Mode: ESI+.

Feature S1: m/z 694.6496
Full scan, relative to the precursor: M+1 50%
107.090; 7 | 121.102; 10 [C9H13+] | 135.119; 6 | 161.132; 41 [C12H17+] | 163.142; 9 | 175.156; 13 | 203.180; 11 [C15H23+] | 215.181; 17 [C16H23+] | 217.192; 17 | 257.225; 9 [C19H29+] |
302.287; 21 | 395.359; 16 | 397.382; 100 [C29H49+] | 398.388; 26
Annotation: Likely SE 29:1/18:2, CCCCCC=CCC=CCCCCCCCC(=O)OC1CCC2(C)C(=CCC3C2CCC2(C)C(C(C)CCC(CC)C(C)C)CCC32)C1 or a close isomer (C47H80O2, [M+NH4]+). Class: Steroids and steroid derivatives. Confidence 0.82. tR 9.6 min. Energy setting: 20.
Ranked candidates for C47H80O2 [M+NH4]+: 0.49 SE 29:1/18:2, CCCCCC=CCC=CCCCCCCCC(=O)OC1CCC2(C)C(=CCC3C2CCC2(C)C(C(C)CCC(CC)C(C)C)CCC32)C1 | 0.05 CCCCCCCCCC=CC=CCCCCCC(=O)OC1CCC2(C)C(=CCC3C2CCC2(C)C(C(C)CCC(C)C(C)C)CCC32)C1 | 0.46 something else

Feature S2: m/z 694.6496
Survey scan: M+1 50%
109.101; 12 [C8H13+] | 111.118; 7 [C8H15+] | 123.115; 7 [C9H15+] | 147.117; 25 [C11H15+] | 161.131; 19 [C12H17+] | 189.158; 8 | 189.168; 16 | 203.177; 10 [C15H23+] | 294.269; 9 | 329.318; 8 [C24H41+] |
397.381; 100 [C29H49+] | 398.379; 11 [C28H48N+] | 398.393; 26 | 595.483; 7
Annotation: [M+NH4]+ of C47H80O2; a weak lead is SE 29:1/18:2, CCCCCC=CCC=CCCCCCCCC(=O)OC1CCC2(C)C(=CCC3C2CCC2(C)C(C(C)CCC(CC)C(C)C)CCC32)C1 or something close to it. Class: Steroids and steroid derivatives. Confidence 0.51. tR 9.7 min. Energy setting: 20.
Ranked candidates for C47H80O2 [M+NH4]+: 0.51 SE 29:1/18:2, CCCCCC=CCC=CCCCCCCCC(=O)OC1CCC2(C)C(=CCC3C2CCC2(C)C(C(C)CCC(CC)C(C)C)CCC32)C1 | 0.06 CCCCCCCCCC=CC=CCCCCCC(=O)OC1CCC2(C)C(=CCC3C2CCC2(C)C(C(C)CCC(C)C(C)C)CCC32)C1 | 0.43 something else

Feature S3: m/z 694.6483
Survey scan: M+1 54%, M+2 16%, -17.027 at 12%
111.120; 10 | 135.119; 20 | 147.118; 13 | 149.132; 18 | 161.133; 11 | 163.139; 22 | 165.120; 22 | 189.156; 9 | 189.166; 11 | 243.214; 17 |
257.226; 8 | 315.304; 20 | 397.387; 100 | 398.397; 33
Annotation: Ion formula C47H84NO2+; adduct and structure open. Some main peaks are unassigned, so the spectrum may be mixed. tR 9.7 min. Energy setting: 20.

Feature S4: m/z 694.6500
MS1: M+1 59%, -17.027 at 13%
123.116; 11 [C9H15+] | 161.132; 17 [C12H17+] | 175.148; 18 [C13H19+] | 215.173; 11 | 243.213; 15 [C18H27+] | 257.221; 48 | 263.231; 13 | 329.320; 11 [C24H41+] | 395.366; 10 [C29H47+] | 397.382; 100 [C29H49+] |
398.375; 16 [C28H48N+] | 398.397; 13 [C25H52NO2+] | 416.353; 14 [C27H46NO2+] | 597.483; 14
Annotation: Likely SE 29:1/18:2, CCCCCC=CCC=CCCCCCCCC(=O)OC1CCC2(C)C(=CCC3C2CCC2(C)C(C(C)CCC(CC)C(C)C)CCC32)C1 or a close isomer (C47H80O2, [M+NH4]+). Class: Steroids and steroid derivatives. Confidence 0.75. tR 9.7 min. Energy setting: 20.
Ranked candidates for C47H80O2 [M+NH4]+: 0.14 CCCCCCC=CC=CCCCCCCCC(=O)OC1CCC2(C)C(=CCC3C2CCC2(C)C(C(C)CCC(CC)C(C)C)CCC32)C1 | 0.14 SE 29:1/18:2, CCCCCC=CCC=CCCCCCCCC(=O)OC1CCC2(C)C(=CCC3C2CCC2(C)C(C(C)CCC(CC)C(C)C)CCC32)C1 | 0.10 CC=C(CCC(C)C1CCC2C3CC=C4CC(OC(=O)CCCCCCCC=CCCCCCCCC)CCC4(C)C3CCC12C)C(C)C | 0.06 CCCCCCCCCC=CCCCCCCCC(=O)OC1CCC2(C)C(=CCC3C2CCC2(C)C(C(C)C=CC(C)C(C)C)CCC32)C1 | 0.06 CCCCCCCCCC=CC=CCCCCCC(=O)OC1CCC2(C)C(=CCC3C2CCC2(C)C(C(C)CCC(C)C(C)C)CCC32)C1 | 0.50 something else

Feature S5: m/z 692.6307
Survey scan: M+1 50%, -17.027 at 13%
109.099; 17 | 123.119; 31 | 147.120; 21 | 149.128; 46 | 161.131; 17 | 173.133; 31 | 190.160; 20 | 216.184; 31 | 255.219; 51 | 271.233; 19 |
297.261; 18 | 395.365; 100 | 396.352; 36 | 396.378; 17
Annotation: Best ion formula, uncertain: C47H82NO2+. Some main peaks are unassigned, so the spectrum may be mixed. tR 9.5 min. Energy setting: 20.

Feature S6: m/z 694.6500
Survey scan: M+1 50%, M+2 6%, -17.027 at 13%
149.137; 29 | 161.135; 28 | 175.149; 18 [C13H19+] | 189.157; 14 | 189.174; 22 | 203.180; 15 [C15H23+] | 217.197; 9 | 243.198; 11 | 263.239; 10 [C18H31O+] | 315.311; 31 |
397.377; 100 | 397.392; 68 | 398.371; 17 | 398.397; 32
Annotation: Best ion formula, uncertain: C47H84NO2+. Class: Steroids and steroid derivatives. Confidence 0.81. tR 9.6 min. Energy setting: 20.

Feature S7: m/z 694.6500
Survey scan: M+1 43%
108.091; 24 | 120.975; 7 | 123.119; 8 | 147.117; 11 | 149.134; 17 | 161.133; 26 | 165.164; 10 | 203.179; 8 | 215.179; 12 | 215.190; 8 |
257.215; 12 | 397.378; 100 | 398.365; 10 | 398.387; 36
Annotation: Best ion formula, uncertain: C47H84NO2+. Some main peaks are unassigned, so the spectrum may be mixed. tR 9.7 min. Energy setting: 20.

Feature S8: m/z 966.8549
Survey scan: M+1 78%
118.078; 20 | 261.219; 11 [C18H29O+] | 317.244; 7 | 320.361; 12 | 595.473; 90 [C39H63O4+] | 596.479; 33 | 671.598; 100 [C44H79O4+] | 672.592; 23 [C43H78NO4+] | 672.624; 18 [C44H82NO3+] | 673.618; 7 [C44H81O4+] |
949.827; 27 [C62H109O6+ loss of NH3] | 950.810; 9 [C61H108NO6+ loss of CH4] | 950.839; 21 | 966.849; 59 [precursor]
Annotation: Ion formula C62H112NO6+; adduct and structure open. Class: Glycerolipids. A better scan would help confirm this. Confidence 0.97. tR 9.6 min. Energy setting: 20.

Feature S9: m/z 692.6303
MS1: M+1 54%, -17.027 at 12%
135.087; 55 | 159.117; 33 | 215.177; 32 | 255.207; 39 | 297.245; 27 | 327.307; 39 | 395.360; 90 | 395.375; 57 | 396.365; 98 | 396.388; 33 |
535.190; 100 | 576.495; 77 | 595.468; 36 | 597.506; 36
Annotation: Best ion formula, uncertain: C47H82NO2+. A better scan would help confirm this. Some main peaks are unassigned, so the spectrum may be mixed. tR 9.5 min. Energy setting: 20.

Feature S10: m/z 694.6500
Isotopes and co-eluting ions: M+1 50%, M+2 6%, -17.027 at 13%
109.100; 24 [C8H13+] | 135.116; 14 [C10H15+] | 149.131; 27 [C11H17+] | 151.106; 28 | 189.170; 13 | 215.178; 18 [C16H23+] | 233.216; 15 | 258.208; 22 | 263.241; 11 | 287.273; 12 [C21H35+] |
315.296; 14 | 315.314; 12 | 397.380; 100 [C29H49+] | 398.379; 38 [C28H48N+]
Annotation: Best ion formula, uncertain: C47H84NO2+. Class: Steroids and steroid derivatives. Confidence 0.80. tR 9.6 min. Energy setting: 20.

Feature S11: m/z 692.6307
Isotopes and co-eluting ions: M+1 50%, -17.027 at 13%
135.121; 16 | 147.856; 31 | 157.090; 79 | 173.136; 21 | 189.169; 21 | 215.171; 17 | 215.181; 31 [C16H23+] | 229.197; 21 [C17H25+] | 255.210; 96 [C19H27+] | 395.366; 100 [C29H47+] |
395.386; 37 [C26H51O2+] | 396.363; 41 [C28H46N+] | 396.387; 76 [C25H50NO2+] | 406.389; 65
Annotation: Best ion formula, uncertain: C47H82NO2+. Confidence 0.61. tR 9.5 min. Energy setting: 20.

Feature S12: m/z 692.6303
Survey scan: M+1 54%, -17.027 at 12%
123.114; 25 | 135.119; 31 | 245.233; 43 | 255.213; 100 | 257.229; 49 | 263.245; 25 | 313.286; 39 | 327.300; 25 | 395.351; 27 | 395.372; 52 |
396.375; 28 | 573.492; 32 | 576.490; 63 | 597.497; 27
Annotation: Best ion formula, uncertain: C47H82NO2+. A better scan would help confirm this. Some main peaks are unassigned, so the spectrum may be mixed. tR 9.5 min. Energy setting: 20.

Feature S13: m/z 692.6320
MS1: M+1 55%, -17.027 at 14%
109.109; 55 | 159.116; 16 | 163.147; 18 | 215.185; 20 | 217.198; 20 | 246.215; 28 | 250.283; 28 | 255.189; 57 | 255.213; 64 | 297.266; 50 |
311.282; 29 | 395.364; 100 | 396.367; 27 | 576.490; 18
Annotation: Best ion formula, uncertain: C47H82NO2+. Some main peaks are unassigned, so the spectrum may be mixed. tR 9.5 min. Energy setting: 20.

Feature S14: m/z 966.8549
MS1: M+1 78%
149.136; 8 | 261.221; 13 [C18H29O+] | 595.473; 51 [C39H63O4+] | 596.474; 6 | 596.497; 9 | 652.427; 12 | 669.557; 7 | 671.594; 100 [C44H79O4+] | 672.538; 7 | 672.610; 55 [C40H82NO6+] |
949.807; 14 | 950.828; 14 | 951.820; 7 | 966.845; 64 [precursor]
Annotation: Ion formula C62H112NO6+; adduct and structure open. Class: Glycerolipids. A better scan would help confirm this. Confidence 0.94. tR 9.6 min. Energy setting: 20.

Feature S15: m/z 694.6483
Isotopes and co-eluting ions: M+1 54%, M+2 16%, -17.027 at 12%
135.118; 8 [C10H15+] | 149.132; 16 [C11H17+] | 149.176; 25 | 187.152; 14 | 189.166; 14 | 203.183; 18 | 215.177; 7 | 229.206; 8 | 257.223; 10 | 315.306; 13 [C23H39+] |
397.384; 100 [C29H49+] | 397.407; 19 [C26H53O2+] | 398.383; 31 | 398.398; 19 [C25H52NO2+]
Annotation: Likely SE 29:1/18:2, CCCCCC=CCC=CCCCCCCCC(=O)OC1CCC2(C)C(=CCC3C2CCC2(C)C(C(C)CCC(CC)C(C)C)CCC32)C1 or a close isomer (C47H80O2, [M+NH4]+). Class: Steroids and steroid derivatives. Confidence 0.75. tR 9.7 min. Energy setting: 20.
Ranked candidates for C47H80O2 [M+NH4]+: 0.19 SE 29:1/18:2, CCCCCC=CCC=CCCCCCCCC(=O)OC1CCC2(C)C(=CCC3C2CCC2(C)C(C(C)CCC(CC)C(C)C)CCC32)C1 | 0.11 CC=C(CCC(C)C1CCC2C3CC=C4CC(OC(=O)CCCCCCCC=CCCCCCCCC)CCC4(C)C3CCC12C)C(C)C | 0.09 CCCCCCC=CC=CCCCCCCCC(=O)OC1CCC2(C)C(=CCC3C2CCC2(C)C(C(C)CCC(CC)C(C)C)CCC32)C1 | 0.07 CCCCCCCCCC=CC=CCCCCCC(=O)OC1CCC2(C)C(=CCC3C2CCC2(C)C(C(C)CCC(C)C(C)C)CCC32)C1 | 0.06 CCCCCC1CC1CC1CC1CCCCCCCC(=O)OC1CCC2(C)C(=CCC3C2CCC2(C)C(C(C)CCCC(C)C)CCC32)C1 | 0.48 something else

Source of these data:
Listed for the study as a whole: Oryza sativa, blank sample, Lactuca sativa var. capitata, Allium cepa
Mass spectrometer: Waters Xevo G2 Q-Tof
Sample metadata: organism: Cucurbita pepo var. melopepo; tissue: fruit storage parenchyma(fruit flesh)
Dataset: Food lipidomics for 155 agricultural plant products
